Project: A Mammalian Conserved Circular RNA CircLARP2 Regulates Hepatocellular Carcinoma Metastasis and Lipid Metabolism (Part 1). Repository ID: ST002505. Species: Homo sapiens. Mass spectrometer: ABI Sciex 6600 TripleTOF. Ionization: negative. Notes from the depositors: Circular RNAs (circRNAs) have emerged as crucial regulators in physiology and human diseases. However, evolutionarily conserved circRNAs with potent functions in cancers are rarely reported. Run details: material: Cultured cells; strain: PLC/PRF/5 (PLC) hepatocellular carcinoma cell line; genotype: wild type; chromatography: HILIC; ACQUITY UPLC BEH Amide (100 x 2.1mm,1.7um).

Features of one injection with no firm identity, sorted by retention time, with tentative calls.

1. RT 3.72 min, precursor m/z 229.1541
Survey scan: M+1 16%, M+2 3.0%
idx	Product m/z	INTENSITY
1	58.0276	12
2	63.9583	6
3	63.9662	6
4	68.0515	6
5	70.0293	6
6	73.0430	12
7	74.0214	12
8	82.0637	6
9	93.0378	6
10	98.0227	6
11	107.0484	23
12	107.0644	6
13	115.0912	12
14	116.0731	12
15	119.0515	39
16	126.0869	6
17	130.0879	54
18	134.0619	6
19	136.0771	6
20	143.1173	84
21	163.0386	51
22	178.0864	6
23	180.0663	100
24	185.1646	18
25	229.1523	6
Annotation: Mass differences fit CO2 to 185.1646. Low-mass fragments fit 70.0293 C3H4NO-. No confident formula. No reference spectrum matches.

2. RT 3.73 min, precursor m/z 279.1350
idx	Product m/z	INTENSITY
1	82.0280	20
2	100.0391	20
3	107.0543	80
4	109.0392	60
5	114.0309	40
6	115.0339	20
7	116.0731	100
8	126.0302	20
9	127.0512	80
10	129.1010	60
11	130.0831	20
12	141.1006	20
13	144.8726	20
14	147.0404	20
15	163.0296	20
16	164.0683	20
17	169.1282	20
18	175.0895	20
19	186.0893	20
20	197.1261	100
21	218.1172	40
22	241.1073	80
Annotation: Ion formula C14H19N2O4-; adduct and structure open. A better scan would help confirm this.

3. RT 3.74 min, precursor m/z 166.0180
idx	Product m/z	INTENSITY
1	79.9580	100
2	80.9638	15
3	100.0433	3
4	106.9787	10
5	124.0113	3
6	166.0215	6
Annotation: Likely inorganic or metal-containing ion.

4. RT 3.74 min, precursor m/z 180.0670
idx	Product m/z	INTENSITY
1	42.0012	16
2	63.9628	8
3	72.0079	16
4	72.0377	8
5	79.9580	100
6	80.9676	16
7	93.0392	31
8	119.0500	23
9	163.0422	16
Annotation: Ion formula C9H10NO3-; adduct and structure open. Much of the strong signal is not assigned to this ion.

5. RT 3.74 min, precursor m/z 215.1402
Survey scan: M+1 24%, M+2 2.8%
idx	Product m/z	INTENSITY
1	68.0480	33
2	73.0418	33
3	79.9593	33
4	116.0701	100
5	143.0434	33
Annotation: Tentative composition C10H19N2O3-. A better scan would help confirm this. Much of the strong signal is not assigned to this ion.

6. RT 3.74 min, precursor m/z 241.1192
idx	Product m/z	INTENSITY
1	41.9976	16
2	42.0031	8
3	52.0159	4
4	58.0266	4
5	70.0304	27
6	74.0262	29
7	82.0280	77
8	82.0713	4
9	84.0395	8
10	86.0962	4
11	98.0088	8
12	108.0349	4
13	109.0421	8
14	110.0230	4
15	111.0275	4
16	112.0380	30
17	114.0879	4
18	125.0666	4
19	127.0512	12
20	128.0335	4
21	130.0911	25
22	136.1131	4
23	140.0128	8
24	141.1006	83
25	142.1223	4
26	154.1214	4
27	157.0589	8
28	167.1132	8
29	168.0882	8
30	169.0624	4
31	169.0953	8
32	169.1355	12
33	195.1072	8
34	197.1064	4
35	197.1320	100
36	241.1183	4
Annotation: Ion formula C11H17N2O4-; adduct and structure open. A better scan would help confirm this.

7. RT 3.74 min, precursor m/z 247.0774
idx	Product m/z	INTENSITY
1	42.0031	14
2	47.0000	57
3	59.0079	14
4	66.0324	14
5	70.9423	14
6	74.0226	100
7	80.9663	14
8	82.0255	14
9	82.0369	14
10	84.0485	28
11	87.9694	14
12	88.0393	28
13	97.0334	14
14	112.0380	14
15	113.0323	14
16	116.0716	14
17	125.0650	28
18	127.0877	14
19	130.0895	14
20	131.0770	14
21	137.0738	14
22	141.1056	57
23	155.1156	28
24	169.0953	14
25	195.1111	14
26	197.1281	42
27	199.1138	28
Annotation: Low-mass fragments fit 116.0716 C5H10NO2-. No confident formula. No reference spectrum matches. The spectrum may be mixed.

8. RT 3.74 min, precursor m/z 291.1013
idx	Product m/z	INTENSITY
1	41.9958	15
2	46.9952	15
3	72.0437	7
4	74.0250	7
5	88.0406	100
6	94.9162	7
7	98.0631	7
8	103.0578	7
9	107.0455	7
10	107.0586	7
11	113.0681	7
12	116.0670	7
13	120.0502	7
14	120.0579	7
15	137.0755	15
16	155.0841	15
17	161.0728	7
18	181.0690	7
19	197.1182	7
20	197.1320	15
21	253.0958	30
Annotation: Low-mass fragments fit 88.0406 C3H6NO2-, 74.0250 C2H4NO2-. No confident formula. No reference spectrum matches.

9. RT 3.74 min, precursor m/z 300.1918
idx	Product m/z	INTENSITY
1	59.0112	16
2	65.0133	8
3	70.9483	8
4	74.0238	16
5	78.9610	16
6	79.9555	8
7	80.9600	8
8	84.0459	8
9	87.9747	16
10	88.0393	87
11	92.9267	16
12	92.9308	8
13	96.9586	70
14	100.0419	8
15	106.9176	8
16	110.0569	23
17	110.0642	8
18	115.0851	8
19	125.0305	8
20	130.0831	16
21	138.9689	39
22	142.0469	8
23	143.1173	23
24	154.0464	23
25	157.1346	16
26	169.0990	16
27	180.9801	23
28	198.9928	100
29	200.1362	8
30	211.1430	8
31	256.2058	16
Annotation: Tentative composition C14H26N3O4-. This spectrum alone may not be enough to confirm it. Much of the strong signal is not assigned to this ion. The spectrum may be mixed.

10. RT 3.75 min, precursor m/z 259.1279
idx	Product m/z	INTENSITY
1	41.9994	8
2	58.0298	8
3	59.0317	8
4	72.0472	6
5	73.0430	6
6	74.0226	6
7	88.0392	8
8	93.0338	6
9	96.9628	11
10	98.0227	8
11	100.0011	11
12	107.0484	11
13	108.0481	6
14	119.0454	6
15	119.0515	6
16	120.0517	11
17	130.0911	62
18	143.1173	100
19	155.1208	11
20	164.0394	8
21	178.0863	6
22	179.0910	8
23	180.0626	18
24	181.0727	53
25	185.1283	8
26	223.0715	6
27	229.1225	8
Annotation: Ion C11H19N2O5-, likely [M-H]- of C11H20N2O5; structure open.

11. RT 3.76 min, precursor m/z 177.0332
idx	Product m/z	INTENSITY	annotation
1	40.0190	30	C2H2N-
2	43.0006	15
3	58.0298	30	C2H4NO-
4	71.9960	15
5	74.0238	100	C2H4NO2-
Annotation: Tentatively Cys-gly, NC(CS)C(=O)NCC(=O)O or a related isomer (C5H10N2O3S, [M-H]-).
Ranked candidates for C5H10N2O3S [M-H]-: Cys-gly, NC(CS)C(=O)NCC(=O)O (44%); something else (56%)

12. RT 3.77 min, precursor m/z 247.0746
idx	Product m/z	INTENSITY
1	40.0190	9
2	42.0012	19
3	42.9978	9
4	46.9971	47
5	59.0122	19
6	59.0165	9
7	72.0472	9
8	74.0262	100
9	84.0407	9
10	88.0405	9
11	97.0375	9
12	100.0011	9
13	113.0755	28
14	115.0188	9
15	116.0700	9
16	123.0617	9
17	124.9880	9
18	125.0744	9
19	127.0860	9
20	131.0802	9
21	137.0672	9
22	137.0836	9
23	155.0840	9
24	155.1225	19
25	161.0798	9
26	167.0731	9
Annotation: Low-mass fragments fit 88.0405 C3H6NO2-, 74.0262 C2H4NO2-, 40.0190 C2H2N-. No confident formula. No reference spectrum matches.

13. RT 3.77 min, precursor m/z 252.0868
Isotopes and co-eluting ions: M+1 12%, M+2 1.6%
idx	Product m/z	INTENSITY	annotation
1	43.0190	19	C2H3O-
2	44.0136	9	CH2NO-
3	73.0309	4
4	74.0262	11	C2H4NO2- glycinate
5	78.9859	3
6	88.0392	100	C3H6NO2-
7	93.0351	3
8	102.0560	3
9	106.0433	9
10	107.0484	12
11	119.0484	36
12	134.0602	15	C8H8NO-
13	136.0786	21
14	146.0435	5
15	163.0403	8	C9H7O3- from *C(Cc1ccc(O)cc1)C(=O)O
16	180.0644	9
Annotation: Likely N-Lactoyl-tyrosine (N-Lac-Tyr), CC(O)C(=O)NC(Cc1ccc(O)cc1)C(=O)O (C12H15NO5, [M-H]-).
Ranked candidates for C12H15NO5 [M-H]-: N-Lactoyl-tyrosine (N-Lac-Tyr), CC(O)C(=O)NC(Cc1ccc(O)cc1)C(=O)O (77%); something else (23%)

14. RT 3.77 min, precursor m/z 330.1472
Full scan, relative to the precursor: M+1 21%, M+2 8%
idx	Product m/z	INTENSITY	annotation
1	41.9976	57	CNO-
2	58.0287	6	C2H4NO-
3	72.0067	4
4	74.0274	100
5	82.0687	4
6	84.0498	4
7	99.0563	6	C4H7N2O-
8	101.0733	6	C4H9N2O-
9	110.0524	6
10	111.0570	42	C5H7N2O-
11	123.0570	8	C6H7N2O-
12	125.0728	46	C6H9N2O-
13	130.0911	22
14	143.1189	12	C7H15N2O-
15	152.1079	4
16	155.1155	6
17	169.0952	6
18	178.1182	6	C6H16N3O3-
19	183.1490	18	C10H19N2O-
20	195.1483	8
21	199.1831	6	C11H23N2O-
22	214.9103	6
23	223.1407	6
24	232.9154	10
25	234.1608	22	C13H20N3O-
26	235.1423	29
27	237.1483	6
28	240.1700	6	C12H22N3O2-
29	242.1841	8
30	252.1710	62	C13H22N3O2-
31	256.1967	10
32	257.9246	36
33	258.9162	67
34	284.1592	36	C13H22N3O4-
35	296.1572	21
36	300.1849	6
Annotation: Ion C14H24N3O4S-, likely [M-H]- of C14H25N3O4S; structure open.

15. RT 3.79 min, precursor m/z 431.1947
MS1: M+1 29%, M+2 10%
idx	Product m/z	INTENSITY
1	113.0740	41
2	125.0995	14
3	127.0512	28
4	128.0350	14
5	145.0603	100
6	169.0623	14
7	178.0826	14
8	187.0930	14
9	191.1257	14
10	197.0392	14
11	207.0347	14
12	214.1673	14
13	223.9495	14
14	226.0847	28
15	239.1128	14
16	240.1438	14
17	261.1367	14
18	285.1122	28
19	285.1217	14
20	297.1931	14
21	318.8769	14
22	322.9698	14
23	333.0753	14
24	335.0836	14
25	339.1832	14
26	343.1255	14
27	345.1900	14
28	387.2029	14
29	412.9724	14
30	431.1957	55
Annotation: Mass differences fit CO2 to 387.2029. Low-mass fragments fit 145.0603 C5H9N2O3-. No confident formula. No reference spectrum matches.

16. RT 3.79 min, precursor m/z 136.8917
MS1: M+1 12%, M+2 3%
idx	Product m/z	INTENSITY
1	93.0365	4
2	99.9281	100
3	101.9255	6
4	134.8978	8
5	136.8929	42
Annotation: Likely inorganic or metal-containing ion.
